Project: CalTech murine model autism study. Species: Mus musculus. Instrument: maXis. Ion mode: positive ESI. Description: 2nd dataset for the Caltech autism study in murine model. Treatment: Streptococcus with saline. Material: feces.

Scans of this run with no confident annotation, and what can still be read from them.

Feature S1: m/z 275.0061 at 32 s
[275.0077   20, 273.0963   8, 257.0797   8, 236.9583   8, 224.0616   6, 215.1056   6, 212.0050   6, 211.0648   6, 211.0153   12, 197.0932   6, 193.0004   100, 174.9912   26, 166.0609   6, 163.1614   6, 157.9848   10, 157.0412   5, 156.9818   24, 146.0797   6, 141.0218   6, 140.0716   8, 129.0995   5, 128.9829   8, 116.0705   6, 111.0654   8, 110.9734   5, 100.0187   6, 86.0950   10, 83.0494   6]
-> Small ions: 83.0494 C5H7O+.

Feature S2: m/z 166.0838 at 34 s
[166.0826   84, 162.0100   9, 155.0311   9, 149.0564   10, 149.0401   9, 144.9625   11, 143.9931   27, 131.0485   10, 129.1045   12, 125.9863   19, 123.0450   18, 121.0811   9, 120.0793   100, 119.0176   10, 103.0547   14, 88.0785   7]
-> Neutral losses: CH2O2 to 120.0793. Small ions: 120.0793 C8H10N+.

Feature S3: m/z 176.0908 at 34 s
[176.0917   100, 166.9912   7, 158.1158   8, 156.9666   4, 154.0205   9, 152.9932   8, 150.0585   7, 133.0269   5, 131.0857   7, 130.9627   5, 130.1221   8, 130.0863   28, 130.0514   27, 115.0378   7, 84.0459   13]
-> Likely formula C7H13NO4 ([M+H]+, ion C7H14NO4+).

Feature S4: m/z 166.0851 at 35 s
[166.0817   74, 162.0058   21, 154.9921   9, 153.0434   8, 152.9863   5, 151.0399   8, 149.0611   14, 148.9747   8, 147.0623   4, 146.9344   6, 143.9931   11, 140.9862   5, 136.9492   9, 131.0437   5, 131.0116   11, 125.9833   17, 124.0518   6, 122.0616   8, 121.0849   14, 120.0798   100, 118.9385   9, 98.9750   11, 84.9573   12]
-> Ranked ion formulas (unconfirmed): C9H12NO2+ (18% of fragment height). Neutral losses: CH2O2 to 120.0798. Small ions: 120.0798 C8H10N+.

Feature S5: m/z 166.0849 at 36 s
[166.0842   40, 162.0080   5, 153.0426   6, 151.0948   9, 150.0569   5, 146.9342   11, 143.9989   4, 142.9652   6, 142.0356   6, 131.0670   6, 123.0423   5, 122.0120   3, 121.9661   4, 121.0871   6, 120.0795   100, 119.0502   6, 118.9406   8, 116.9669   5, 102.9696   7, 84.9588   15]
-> Likely Phenylalanine, NC(Cc1ccccc1)C(=O)O (C9H11NO2, [M+H]+). Class: Carboxylic acids and derivatives. A better scan would help confirm this.
Ranked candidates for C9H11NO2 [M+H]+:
  Phenylalanine, NC(Cc1ccccc1)C(=O)O (0.86)
  other (0.14)

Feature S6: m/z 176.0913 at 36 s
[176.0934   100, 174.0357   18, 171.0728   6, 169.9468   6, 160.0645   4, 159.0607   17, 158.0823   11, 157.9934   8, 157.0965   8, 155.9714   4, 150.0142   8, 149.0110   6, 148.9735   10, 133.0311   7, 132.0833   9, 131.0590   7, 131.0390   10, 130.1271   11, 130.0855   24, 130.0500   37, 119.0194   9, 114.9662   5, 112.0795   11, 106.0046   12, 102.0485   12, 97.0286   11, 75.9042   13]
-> Neutral losses: CH2O2 to 130.0855, C2H6O to 130.0500. Small ions: 131.0590 C8H7N2+, 130.0500 C5H8NO3+.

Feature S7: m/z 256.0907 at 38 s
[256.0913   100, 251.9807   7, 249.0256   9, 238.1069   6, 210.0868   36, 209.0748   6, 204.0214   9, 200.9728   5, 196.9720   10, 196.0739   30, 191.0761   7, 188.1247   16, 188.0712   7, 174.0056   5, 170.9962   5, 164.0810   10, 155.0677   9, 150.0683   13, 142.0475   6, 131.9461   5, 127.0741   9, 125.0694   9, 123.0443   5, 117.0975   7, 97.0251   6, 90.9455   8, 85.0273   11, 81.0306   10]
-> Small ions: 85.0273 C4H5O2+.

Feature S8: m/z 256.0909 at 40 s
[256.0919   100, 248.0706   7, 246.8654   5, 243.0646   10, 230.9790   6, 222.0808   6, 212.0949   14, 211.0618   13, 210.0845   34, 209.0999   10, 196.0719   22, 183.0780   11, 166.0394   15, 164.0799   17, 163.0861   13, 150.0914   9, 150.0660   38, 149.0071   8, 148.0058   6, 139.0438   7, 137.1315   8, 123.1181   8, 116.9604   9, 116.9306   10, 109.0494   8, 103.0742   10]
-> Neutral losses: CH2O2 to 210.0845.
